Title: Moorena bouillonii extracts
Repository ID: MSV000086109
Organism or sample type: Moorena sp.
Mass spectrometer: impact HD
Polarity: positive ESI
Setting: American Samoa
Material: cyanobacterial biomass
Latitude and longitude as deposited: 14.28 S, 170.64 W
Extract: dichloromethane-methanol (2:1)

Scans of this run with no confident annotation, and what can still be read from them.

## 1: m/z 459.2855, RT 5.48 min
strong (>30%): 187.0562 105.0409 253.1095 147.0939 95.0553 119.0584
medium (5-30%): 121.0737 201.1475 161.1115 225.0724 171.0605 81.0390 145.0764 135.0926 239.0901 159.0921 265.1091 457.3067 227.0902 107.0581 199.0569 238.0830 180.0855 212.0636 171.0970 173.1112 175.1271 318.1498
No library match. No formula scored well. By mass alone: 159.0921 C10H11N2+, 145.0764 C9H9N2+. Often a marker: 159.0921 (tryptophan immonium); isomers are possible.

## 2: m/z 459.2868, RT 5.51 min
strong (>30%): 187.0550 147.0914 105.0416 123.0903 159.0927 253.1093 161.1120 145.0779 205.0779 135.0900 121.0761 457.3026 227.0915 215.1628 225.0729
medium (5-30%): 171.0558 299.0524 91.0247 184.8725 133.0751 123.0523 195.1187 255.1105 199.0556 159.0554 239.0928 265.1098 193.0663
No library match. No formula scored well. By mass alone: 147.0914 C9H11N2+, 121.0761 C7H9N2+.

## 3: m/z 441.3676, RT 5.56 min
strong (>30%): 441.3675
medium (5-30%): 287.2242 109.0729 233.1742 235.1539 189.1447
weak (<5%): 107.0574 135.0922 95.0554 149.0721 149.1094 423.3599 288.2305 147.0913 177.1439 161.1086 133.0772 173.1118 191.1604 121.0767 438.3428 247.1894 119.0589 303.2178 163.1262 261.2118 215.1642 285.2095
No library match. No formula scored well. By mass alone: 147.0913 C9H11N2+, 135.0922 C8H11N2+.

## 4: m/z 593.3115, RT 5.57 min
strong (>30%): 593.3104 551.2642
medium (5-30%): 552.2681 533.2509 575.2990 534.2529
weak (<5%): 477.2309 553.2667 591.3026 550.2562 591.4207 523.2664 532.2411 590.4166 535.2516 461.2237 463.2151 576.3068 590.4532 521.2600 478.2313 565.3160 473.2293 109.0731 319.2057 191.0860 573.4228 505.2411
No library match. No formula scored well. Losses from the precursor: H2O to 575.2990, C3H6 to 551.2642.

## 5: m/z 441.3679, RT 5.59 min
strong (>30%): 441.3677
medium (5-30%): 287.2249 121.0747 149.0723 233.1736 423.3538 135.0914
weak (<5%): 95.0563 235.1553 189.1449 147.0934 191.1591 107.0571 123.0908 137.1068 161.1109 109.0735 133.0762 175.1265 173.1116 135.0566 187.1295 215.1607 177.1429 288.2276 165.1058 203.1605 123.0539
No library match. No formula scored well. By mass alone: 137.1068 C8H13N2+, 135.0914 C8H11N2+, 133.0762 C8H9N2+.

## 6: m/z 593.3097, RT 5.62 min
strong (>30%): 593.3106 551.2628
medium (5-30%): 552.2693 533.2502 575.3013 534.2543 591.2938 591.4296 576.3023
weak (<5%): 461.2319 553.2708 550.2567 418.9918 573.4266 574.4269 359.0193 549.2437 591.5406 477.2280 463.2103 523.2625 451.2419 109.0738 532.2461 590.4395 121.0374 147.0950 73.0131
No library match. No formula scored well. Losses from the precursor: C3H6 to 551.2628.

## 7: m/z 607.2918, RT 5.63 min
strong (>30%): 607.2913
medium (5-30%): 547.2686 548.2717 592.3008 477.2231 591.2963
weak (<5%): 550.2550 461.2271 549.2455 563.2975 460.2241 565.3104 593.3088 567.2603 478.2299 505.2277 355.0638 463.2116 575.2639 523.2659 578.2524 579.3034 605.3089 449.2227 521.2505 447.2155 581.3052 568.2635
Tentative composition C36H39N4O5+. This scan alone may not settle the call.

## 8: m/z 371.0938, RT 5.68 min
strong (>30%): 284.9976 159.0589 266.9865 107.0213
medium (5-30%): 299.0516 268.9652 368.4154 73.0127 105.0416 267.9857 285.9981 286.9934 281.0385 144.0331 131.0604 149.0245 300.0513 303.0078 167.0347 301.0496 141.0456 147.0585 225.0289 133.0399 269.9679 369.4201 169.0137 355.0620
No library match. No formula scored well. By mass alone: 131.0604 C8H7N2+.

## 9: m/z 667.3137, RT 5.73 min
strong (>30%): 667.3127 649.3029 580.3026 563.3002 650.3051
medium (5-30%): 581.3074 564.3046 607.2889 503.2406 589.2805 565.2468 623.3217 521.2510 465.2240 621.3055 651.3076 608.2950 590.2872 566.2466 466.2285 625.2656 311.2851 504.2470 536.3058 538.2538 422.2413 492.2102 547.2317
Tentative composition C38H43N4O7+.

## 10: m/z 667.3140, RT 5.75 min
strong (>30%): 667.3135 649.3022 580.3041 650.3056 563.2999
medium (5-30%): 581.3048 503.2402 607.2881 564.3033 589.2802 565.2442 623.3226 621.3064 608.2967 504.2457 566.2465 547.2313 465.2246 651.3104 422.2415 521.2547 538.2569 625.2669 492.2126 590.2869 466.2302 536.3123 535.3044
Tentative composition C38H43N4O7+.
Fragment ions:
- 465.2246 = C26H31N3O5+•
- 492.2126 = C27H30N3O6+
- 503.2402 = C29H33N3O5+•
- 521.2547 = C32H33N4O3+
- 547.2313 = C30H33N3O7+•
- 565.2442 = C33H33N4O5+
- 589.2802 = C36H37N4O4+ (loss of C2H6O3)
- 590.2869 = C33H40N3O7+ (loss of C5H3N)
- 621.3064 = C37H41N4O5+ (loss of CH2O2)
- 623.3226 = C37H43N4O5+ (loss of CO2)
- 625.2669 = C35H37N4O7+ (loss of C3H6)
- 649.3022 = C38H41N4O6+ (loss of H2O)
- 667.3135 = C38H43N4O7+ (precursor)

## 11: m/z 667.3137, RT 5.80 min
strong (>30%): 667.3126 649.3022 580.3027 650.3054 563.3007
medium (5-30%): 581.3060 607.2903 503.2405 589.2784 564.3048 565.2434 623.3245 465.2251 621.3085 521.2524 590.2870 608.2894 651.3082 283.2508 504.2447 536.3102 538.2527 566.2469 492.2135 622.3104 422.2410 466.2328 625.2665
Tentative composition C38H43N4O7+.
Fragment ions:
- 465.2251 = C26H31N3O5+•
- 466.2328 = C26H32N3O5+
- 492.2135 = C27H30N3O6+
- 503.2405 = C29H33N3O5+•
- 521.2524 = C31H37O7+
- 538.2527 = C29H36N3O7+
- 565.2434 = C33H33N4O5+
- 589.2784 = C33H39N3O7+•
- 590.2870 = C33H40N3O7+ (loss of C5H3N)
- 607.2903 = C36H39N4O5+ (loss of C2H4O2)
- 621.3085 = C37H41N4O5+ (loss of CH2O2)
- 623.3245 = C37H43N4O5+ (loss of CO2)
- 625.2665 = C35H37N4O7+ (loss of C3H6)
- 649.3022 = C38H41N4O6+ (loss of H2O)
- 667.3126 = C38H43N4O7+ (precursor)

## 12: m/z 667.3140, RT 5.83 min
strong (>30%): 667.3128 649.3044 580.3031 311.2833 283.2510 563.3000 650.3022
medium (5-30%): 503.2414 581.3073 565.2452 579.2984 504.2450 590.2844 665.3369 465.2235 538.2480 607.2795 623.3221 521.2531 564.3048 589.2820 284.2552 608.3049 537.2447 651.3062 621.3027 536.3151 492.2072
Tentative composition C38H43N4O7+.

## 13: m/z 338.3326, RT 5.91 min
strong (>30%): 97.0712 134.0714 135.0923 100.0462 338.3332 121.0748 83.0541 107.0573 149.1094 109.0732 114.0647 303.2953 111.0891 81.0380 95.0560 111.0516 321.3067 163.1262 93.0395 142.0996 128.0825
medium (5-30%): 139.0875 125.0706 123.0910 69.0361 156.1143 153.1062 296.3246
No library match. No formula scored well. Losses from the precursor: NH3 to 321.3067, H2O + NH3 to 303.2953. By mass alone: 134.0714 C7H8N3+, 125.0706 C6H9N2O+.

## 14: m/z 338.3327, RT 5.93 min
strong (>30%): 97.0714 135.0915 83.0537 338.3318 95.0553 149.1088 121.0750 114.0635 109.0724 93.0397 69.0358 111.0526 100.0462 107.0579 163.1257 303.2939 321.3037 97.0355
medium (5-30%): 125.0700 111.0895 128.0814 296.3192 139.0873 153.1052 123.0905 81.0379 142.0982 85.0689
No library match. No formula scored well. Losses from the precursor: H2O + NH3 to 303.2939. By mass alone: 135.0915 C8H11N2+, 128.0814 C5H10N3O+.

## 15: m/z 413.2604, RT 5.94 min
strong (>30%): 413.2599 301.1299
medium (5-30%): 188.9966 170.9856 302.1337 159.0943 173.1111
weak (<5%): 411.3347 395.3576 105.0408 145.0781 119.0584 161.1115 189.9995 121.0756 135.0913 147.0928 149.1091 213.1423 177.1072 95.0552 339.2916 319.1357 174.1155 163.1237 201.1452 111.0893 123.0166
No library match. No formula scored well. By mass alone: 135.0913 C8H11N2+, 121.0756 C7H9N2+.

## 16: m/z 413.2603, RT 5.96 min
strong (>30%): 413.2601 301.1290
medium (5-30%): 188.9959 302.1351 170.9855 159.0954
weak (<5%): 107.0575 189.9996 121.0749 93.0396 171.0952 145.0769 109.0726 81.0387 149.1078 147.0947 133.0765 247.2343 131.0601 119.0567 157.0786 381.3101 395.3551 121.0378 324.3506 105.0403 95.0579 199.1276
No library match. No formula scored well. By mass alone: 149.1078 C9H13N2+, 133.0765 C8H9N2+.

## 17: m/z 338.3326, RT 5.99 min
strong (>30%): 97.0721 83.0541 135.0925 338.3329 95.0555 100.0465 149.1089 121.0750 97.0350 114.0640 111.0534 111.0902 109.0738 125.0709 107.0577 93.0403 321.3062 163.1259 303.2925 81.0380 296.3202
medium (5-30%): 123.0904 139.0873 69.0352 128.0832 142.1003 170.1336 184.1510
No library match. No formula scored well. Losses from the precursor: NH3 to 321.3062. By mass alone: 125.0709 C6H9N2O+.

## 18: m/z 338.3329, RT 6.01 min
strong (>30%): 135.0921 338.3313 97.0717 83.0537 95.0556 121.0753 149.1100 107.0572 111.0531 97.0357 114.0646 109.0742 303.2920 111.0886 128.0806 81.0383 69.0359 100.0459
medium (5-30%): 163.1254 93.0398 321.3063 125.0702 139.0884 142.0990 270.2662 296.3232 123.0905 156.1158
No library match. No formula scored well. Losses from the precursor: NH3 to 321.3063. By mass alone: 135.0921 C8H11N2+.

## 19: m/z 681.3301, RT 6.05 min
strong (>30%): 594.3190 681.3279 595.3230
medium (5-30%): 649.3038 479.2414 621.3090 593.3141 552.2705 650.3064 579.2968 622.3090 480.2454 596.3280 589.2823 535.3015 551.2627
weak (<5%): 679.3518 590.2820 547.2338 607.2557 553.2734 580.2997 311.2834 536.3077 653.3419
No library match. No formula scored well. Losses from the precursor: CH4O to 649.3038, C2H4O2 to 621.3090.
